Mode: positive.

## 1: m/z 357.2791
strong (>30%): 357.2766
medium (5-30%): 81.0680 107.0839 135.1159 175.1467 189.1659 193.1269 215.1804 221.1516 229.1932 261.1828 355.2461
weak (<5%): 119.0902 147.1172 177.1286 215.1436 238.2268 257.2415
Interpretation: Ion formula C24H37O2+; adduct and structure open. This scan alone may not settle the call. RT 10.2 min.

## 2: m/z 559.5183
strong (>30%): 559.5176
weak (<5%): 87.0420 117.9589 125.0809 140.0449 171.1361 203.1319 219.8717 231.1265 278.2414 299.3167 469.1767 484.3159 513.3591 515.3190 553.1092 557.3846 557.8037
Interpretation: Best ion formula, uncertain: C34H68N2NaO2+. This ion alone may not settle the call. RT 10.4 min.

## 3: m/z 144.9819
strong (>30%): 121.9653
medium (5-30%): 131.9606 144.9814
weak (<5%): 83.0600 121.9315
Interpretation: Likely inorganic or metal-containing ion. RT 9.8 min.

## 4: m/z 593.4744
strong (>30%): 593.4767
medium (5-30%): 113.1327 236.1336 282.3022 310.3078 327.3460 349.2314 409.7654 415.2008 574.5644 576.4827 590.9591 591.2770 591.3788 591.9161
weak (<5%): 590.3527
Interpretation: Best ion formula, uncertain: C36H65O6+. This scan alone may not settle the call. RT 10.3 min.

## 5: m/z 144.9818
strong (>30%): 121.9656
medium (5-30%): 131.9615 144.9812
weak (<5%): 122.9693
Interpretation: Likely inorganic or metal-containing ion. RT 9.9 min.

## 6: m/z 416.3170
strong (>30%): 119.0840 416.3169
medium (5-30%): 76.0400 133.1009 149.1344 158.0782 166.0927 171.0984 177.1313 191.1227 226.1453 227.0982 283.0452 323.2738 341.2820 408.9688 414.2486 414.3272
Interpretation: Ion formula C26H42NO3+; adduct and structure open. RT 10.4 min.

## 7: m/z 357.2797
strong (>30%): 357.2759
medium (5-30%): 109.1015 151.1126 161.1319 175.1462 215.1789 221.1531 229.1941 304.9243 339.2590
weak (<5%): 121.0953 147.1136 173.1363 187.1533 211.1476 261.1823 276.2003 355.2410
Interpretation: Best ion formula, uncertain: C24H37O2+. RT 9.8 min.

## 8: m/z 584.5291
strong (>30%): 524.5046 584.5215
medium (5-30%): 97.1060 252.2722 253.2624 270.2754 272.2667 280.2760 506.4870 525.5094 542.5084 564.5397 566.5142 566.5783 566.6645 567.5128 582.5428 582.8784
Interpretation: Precursor loses C2H4O2 to 524.5046. RT 9.8 min.

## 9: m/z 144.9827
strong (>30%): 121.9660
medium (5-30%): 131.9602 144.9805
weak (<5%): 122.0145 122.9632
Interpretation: Likely inorganic or metal-containing ion. RT 9.8 min.

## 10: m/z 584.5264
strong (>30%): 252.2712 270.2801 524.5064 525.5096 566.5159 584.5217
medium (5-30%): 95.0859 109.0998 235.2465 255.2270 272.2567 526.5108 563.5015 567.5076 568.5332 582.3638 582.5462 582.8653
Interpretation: Best ion formula, uncertain: C35H70NO5+. RT 9.8 min.

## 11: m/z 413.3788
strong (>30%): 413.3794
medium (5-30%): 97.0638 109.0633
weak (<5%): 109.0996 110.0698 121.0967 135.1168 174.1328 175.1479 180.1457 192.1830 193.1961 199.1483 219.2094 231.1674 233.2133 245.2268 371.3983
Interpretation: Best ion formula, uncertain: C29H49O+. RT 9.9 min.

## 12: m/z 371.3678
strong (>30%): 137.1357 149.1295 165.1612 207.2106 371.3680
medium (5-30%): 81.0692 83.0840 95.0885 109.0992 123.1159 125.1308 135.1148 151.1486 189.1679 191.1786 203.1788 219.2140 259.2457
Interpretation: Best ion formula, uncertain: C27H47+. Much of the strong signal is not assigned to this ion. RT 9.9 min.

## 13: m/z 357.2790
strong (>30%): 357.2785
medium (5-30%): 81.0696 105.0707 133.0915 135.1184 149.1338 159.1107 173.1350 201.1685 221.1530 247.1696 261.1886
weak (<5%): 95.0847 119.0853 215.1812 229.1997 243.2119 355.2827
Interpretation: Ion formula C24H37O2+; adduct and structure open. RT 10.0 min.

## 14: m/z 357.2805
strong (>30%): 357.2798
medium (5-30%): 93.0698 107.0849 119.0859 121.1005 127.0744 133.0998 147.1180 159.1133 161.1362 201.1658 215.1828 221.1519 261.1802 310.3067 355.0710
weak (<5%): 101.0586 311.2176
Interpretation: Best ion formula, uncertain: C24H37O2+. RT 10.0 min.

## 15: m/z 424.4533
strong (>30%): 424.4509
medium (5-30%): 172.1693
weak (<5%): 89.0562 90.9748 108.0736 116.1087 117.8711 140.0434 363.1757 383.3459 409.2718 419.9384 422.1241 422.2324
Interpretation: Best ion formula, uncertain: C28H58NO+. This scan alone may not settle the call. RT 10.0 min.

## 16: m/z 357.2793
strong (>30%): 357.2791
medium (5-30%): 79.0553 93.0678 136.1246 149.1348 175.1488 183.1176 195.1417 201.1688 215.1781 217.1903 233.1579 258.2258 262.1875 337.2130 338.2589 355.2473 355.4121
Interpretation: Best ion formula, uncertain: C24H37O2+. RT 10.2 min.

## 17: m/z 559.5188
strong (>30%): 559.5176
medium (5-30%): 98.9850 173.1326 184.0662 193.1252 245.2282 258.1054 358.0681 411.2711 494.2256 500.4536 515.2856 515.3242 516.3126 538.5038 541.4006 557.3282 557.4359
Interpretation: Best ion formula, uncertain: C34H68N2NaO2+. This ion alone may not settle the call. RT 10.4 min.

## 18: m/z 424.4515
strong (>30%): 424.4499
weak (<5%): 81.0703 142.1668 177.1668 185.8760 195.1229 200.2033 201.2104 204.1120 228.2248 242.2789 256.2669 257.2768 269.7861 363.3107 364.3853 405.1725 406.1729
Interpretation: Best ion formula, uncertain: C28H58NO+. This scan alone may not settle the call. RT 10.0 min.

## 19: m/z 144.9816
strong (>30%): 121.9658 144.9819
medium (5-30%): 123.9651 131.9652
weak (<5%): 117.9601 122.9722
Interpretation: Likely inorganic or metal-containing ion. RT 10.0 min.

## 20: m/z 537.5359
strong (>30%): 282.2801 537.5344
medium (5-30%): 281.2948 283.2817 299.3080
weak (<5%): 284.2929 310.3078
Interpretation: Tentatively N-[2-(hexadecanoylamino)ethyl]hexadecanamide, CCCCCCCCCCCCCCCC(=O)NCCNC(=O)CCCCCCCCCCCCCCC or a related isomer (C34H68N2O2, [M+H]+). Class: Fatty Acyls. This scan alone may not settle the call. RT 10.4 min.
Candidates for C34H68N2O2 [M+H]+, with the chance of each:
- N-[2-(hexadecanoylamino)ethyl]hexadecanamide, CCCCCCCCCCCCCCCC(=O)NCCNC(=O)CCCCCCCCCCCCCCC: 0.59
- something else: 0.41
Peaks:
- 281.2948 = C18H37N2+
- 282.2801 = C18H36NO+
- 537.5344 = C34H69N2O2+ (precursor)

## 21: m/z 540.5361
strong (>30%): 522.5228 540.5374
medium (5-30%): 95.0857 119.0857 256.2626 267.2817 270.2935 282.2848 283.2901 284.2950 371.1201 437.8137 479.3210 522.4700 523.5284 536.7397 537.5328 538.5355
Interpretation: Tentatively the lipid Cer 34:0;O2 (C34H69NO3, [M+H]+). RT 10.1 min.
Peaks:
- 95.0857 = C7H11+
- 119.0857 = C9H11+
- 256.2626 = C16H34NO+
- 284.2950 = C18H38NO+
- 522.5228 = C34H68NO2+

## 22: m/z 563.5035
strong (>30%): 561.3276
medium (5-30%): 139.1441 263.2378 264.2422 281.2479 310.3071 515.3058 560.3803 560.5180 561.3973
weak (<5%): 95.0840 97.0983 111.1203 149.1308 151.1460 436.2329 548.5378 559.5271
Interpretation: Best ion formula, uncertain: C36H67O4+. Much of the strong signal is not assigned to this ion. RT 10.3 min.

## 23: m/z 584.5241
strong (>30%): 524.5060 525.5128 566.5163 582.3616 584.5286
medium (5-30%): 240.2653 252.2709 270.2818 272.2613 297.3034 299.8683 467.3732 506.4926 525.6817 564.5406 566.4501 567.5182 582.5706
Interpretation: Best ion formula, uncertain: C35H70NO5+. RT 9.8 min.
Peaks:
- 506.4926 = C33H64NO2+
- 524.5060 = C33H66NO3+
- 566.5163 = C35H68NO4+
- 584.5286 = C35H70NO5+ (precursor)

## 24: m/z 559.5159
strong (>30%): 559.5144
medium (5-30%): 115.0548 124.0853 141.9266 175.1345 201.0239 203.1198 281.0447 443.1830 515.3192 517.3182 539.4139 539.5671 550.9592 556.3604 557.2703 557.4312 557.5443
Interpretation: Best ion formula, uncertain: C34H68N2NaO2+. This ion alone may not settle the call. RT 10.4 min.

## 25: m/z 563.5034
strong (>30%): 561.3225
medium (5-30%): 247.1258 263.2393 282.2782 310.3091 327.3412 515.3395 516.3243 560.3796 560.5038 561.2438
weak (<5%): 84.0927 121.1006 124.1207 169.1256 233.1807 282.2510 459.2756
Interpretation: Ion formula C36H67O4+; adduct and structure open. This scan alone may not settle the call. Much of the strong signal is not assigned to this ion. RT 10.3 min.

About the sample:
Sample origin: Homo sapiens
Mass spectrometer: maXis
Study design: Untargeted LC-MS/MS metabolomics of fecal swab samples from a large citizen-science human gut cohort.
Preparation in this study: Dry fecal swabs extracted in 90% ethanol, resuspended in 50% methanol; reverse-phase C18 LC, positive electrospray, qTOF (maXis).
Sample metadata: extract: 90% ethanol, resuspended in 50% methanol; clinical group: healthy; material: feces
Data set: AmericanGut3K dataset
Keywords: Fecal
